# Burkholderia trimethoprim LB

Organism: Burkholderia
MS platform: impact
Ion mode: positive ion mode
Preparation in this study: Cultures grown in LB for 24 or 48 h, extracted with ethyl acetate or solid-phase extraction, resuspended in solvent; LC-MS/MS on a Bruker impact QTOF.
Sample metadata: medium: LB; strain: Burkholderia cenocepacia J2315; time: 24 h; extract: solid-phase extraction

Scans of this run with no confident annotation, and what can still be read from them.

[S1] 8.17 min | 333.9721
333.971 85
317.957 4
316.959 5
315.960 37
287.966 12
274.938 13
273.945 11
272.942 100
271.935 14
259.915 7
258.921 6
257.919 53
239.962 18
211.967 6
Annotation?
Likely inorganic or metal-containing ion. Confidence 0.80.

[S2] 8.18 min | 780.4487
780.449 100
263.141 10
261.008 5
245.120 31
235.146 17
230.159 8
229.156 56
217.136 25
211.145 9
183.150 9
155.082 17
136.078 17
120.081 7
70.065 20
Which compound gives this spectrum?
Fragments with one fitting formula: 70.065 C4H8N+. Possible markers: 70.065 (proline immonium). Formula: undetermined. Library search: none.

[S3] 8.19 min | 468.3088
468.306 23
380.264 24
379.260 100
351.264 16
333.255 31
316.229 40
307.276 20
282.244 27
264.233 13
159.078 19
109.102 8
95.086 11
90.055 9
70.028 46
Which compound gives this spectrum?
Fragments with one fitting formula: 109.102 C8H13+, 95.086 C7H11+, 90.055 C3H8NO2+, 70.028 C3H4NO+. Formula: undetermined. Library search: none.
